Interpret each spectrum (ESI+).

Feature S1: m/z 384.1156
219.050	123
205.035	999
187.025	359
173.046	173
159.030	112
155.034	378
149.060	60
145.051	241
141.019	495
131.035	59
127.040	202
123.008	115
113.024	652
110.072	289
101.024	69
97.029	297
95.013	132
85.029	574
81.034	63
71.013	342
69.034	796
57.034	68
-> C13H22NO12+; most likely C13H18O12 as [M+NH4]+. No structure assigned. Retention time: 1.1 min.
Peak assignments: 57.034 C3H5O+; 69.034 C4H5O+; 71.013 C3H3O2+; 81.034 C5H5O+; 85.029 C4H5O2+; 95.013 C5H3O2+; 97.029 C5H5O2+; 101.024 C4H5O3+; 113.024 C5H5O3+; 127.040 C6H7O3+; 131.035 C5H7O4+; 141.019 C6H5O4+; 149.060 C9H9O2+; 155.034 C7H7O4+; 187.025 C7H7O6+; 205.035 C7H9O7+; 219.050 C8H11O7+

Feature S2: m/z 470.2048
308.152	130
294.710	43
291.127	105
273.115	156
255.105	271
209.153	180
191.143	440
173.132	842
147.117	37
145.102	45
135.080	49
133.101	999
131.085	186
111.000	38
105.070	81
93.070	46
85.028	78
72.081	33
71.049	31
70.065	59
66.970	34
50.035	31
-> Mass differences fit C6H10O5 to 308.152. Low-mass fragments fit 173.132 C13H17+, 133.101 C10H13+, 131.085 C10H11+, 105.070 C8H9+, 85.028 C4H5O2+, 70.065 C4H8N+. Retention time: 3.4 min.

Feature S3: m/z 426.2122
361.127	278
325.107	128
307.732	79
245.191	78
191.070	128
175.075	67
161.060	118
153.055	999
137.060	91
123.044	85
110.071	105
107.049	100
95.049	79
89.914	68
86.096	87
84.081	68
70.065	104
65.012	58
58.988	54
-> Best ion formula, uncertain: C21H32NO8+. Retention time: 3.5 min.
Peak assignments: 95.049 C6H7O+; 107.049 C7H7O+; 123.044 C7H7O2+; 137.060 C8H9O2+; 153.055 C8H9O3+; 161.060 C10H9O2+; 175.075 C11H11O2+; 191.070 C11H11O3+

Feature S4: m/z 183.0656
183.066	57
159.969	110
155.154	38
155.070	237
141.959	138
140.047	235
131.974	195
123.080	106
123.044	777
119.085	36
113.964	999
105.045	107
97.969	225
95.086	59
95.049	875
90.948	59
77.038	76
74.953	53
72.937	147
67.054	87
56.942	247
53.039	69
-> Composition C9H11O4+; not identified further. Retention time: 3.6 min.
Peak assignments: 53.039 C4H5+; 67.054 C5H7+; 77.038 C6H5+; 95.049 C6H7O+ (C3H4O3 lost); 95.086 C7H11+ (C2O4 lost); 123.044 C7H7O2+ (C2H4O2 lost); 140.047 C7H8O3+•; 155.070 C8H11O3+ (CO lost); 183.066 precursor

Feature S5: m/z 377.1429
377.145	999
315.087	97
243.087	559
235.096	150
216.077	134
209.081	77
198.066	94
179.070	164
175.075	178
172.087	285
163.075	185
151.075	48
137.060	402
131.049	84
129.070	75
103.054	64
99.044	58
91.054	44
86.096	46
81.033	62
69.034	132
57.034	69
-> Low-mass fragments fit 172.087 C10H10N3+, 129.070 C10H9+, 103.054 C8H7+, 99.044 C5H7O2+, 91.054 C7H7+, 86.096 C5H12N+, 81.033 C5H5O+, 69.034 C4H5O+, 57.034 C3H5O+. Retention time: 3.8 min.

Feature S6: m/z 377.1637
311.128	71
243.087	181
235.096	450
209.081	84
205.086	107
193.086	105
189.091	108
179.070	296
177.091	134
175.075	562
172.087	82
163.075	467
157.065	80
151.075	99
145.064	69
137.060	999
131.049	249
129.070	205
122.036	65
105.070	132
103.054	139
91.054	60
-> Low-mass fragments fit 172.087 C10H10N3+, 129.070 C10H9+, 105.070 C8H9+, 103.054 C8H7+, 91.054 C7H7+. Retention time: 3.9 min.

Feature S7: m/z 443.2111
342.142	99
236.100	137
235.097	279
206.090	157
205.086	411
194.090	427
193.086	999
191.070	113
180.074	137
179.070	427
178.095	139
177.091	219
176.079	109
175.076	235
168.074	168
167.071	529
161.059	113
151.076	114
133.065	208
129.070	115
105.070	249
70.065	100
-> Low-mass fragments fit 167.071 C9H11O3+, 151.076 C9H11O2+, 129.070 C10H9+, 105.070 C8H9+, 70.065 C4H8N+. Retention time: 3.9 min.

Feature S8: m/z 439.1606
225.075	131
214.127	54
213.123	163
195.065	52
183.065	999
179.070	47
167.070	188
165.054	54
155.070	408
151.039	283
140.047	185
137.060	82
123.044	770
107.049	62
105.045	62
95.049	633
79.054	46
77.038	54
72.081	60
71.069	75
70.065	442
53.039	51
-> Low-mass fragments fit 155.070 C8H11O3+, 123.044 C7H7O2+, 107.049 C7H7O+, 105.045 C6H5N2+, 95.049 C6H7O+, 77.038 C6H5+, 72.081 C4H10N+, 70.065 C4H8N+, 53.039 C4H5+. Possible markers: 70.065 (proline immonium). Retention time: 3.9 min.

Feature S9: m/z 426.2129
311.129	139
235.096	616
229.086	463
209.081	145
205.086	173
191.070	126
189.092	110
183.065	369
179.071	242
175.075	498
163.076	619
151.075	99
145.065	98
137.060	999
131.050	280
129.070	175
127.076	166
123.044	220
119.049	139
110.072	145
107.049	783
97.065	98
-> Best ion formula, uncertain: C21H32NO8+. Retention time: 4.2 min.
Peak assignments: 97.065 C6H9O+; 107.049 C7H7O+; 119.049 C8H7O+; 123.044 C7H7O2+; 127.076 C7H11O2+; 129.070 C10H9+; 131.050 C9H7O+; 137.060 C8H9O2+; 145.065 C10H9O+; 151.075 C9H11O2+; 163.076 C10H11O2+; 175.075 C11H11O2+; 179.071 C10H11O3+; 183.065 C9H11O4+; 189.092 C12H13O2+; 191.070 C11H11O3+; 205.086 C12H13O3+; 209.081 C11H13O4+; 229.086 C14H13O3+; 235.096 C13H15O4+; 311.129 C19H19O4+

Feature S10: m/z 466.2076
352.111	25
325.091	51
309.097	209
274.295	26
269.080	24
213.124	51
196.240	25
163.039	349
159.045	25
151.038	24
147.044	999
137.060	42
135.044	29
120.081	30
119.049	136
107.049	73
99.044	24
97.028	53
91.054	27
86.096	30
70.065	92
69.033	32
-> C23H32NO9+; most likely C23H28O9 as [M+NH4]+. No structure assigned. Retention time: 4.5 min.
Peak assignments: 97.028 C5H5O2+; 107.049 C7H7O+; 119.049 C8H7O+; 137.060 C8H9O2+; 147.044 C9H7O2+; 163.039 C9H7O3+; 309.097 C15H17O7+; 325.091 C15H17O8+

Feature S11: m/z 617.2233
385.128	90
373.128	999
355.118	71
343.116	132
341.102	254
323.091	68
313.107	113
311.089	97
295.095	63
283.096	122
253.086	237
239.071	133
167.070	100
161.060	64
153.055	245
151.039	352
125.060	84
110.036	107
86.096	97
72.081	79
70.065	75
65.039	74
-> Low-mass fragments fit 153.055 C8H9O3+, 125.060 C7H9O2+, 86.096 C5H12N+, 72.081 C4H10N+, 70.065 C4H8N+, 65.039 C5H5+. Retention time: 4.5 min.

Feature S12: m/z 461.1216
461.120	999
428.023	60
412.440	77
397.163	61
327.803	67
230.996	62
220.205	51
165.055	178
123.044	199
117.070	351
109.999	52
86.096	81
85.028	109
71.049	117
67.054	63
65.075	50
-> Low-mass fragments fit 123.044 C7H7O2+, 117.070 C9H9+, 86.096 C5H12N+, 85.028 C4H5O2+, 71.049 C4H7O+, 67.054 C5H7+. Possible markers: 86.096 (leucine or isoleucine immonium). Retention time: 4.5 min.

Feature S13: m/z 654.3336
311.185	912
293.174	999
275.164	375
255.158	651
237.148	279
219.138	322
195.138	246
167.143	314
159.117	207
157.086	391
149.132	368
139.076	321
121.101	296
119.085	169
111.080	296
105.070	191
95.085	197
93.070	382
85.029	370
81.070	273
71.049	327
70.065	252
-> Tentative formulas, best first: C29H52NO15+, score 0.74. Assuming C29H52NO15+: main product ions: 311.185 C17H27O5+, 293.174 C17H25O4+, 275.164 C17H23O3+, 255.158 C14H23O4+, 237.148 C14H21O3+, 219.138 C14H19O2+, 195.138 C12H19O2+, 167.143 C11H19O+, 159.117 C12H15+, 157.086 C8H13O3+, 149.132 C11H17+, 139.076 C8H11O2+, 121.101 C9H13+, 119.085 C9H11+, 111.080 C7H11O+, 105.070 C8H9+, 95.085 C7H11+, 93.070 C7H9+, 85.029 C4H5O2+, 81.070 C6H9+, 71.049 C4H7O+. Retention time: 4.6 min.

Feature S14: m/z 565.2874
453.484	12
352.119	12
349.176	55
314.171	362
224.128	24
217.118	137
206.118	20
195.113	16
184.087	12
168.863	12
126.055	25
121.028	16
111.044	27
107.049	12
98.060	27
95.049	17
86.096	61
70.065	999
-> Tentative formulas, best first: C27H41N4O9+, score 0.33. Low-mass fragments fit 86.096 C5H12N+, 70.065 C4H8N+. Possible markers: 70.065 (proline immonium). Retention time: 4.7 min.

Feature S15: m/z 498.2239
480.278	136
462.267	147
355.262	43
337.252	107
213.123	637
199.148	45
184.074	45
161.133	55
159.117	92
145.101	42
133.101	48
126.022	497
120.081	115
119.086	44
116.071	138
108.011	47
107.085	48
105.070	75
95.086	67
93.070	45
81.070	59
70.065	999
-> Low-mass fragments fit 161.133 C12H17+, 159.117 C12H15+, 120.081 C8H10N+, 116.071 C5H10NO2+, 105.070 C8H9+, 95.086 C7H11+, 81.070 C6H9+, 70.065 C4H8N+. Possible markers: 70.065 (proline immonium). Retention time: 5.0 min.

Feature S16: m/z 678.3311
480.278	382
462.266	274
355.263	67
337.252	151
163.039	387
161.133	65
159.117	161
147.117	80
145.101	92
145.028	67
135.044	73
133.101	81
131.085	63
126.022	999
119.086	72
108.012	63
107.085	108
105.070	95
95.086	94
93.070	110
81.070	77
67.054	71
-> Low-mass fragments fit 161.133 C12H17+, 159.117 C12H15+, 147.117 C11H15+, 145.101 C11H13+, 133.101 C10H13+, 131.085 C10H11+, 119.086 C9H11+, 107.085 C8H11+, 105.070 C8H9+, 95.086 C7H11+, 93.070 C7H9+, 81.070 C6H9+, 67.054 C5H7+. Retention time: 5.9 min.

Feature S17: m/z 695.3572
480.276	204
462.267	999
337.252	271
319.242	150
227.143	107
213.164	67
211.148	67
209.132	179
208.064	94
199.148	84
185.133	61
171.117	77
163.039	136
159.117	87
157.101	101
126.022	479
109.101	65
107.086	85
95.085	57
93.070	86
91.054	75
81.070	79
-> Low-mass fragments fit 171.117 C13H15+, 159.117 C12H15+, 157.101 C12H13+, 109.101 C8H13+, 107.086 C8H11+, 95.085 C7H11+, 93.070 C7H9+, 91.054 C7H7+, 81.070 C6H9+. Retention time: 6.5 min.

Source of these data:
Species: Mus musculus
Acquired on: Q Exactive
Title: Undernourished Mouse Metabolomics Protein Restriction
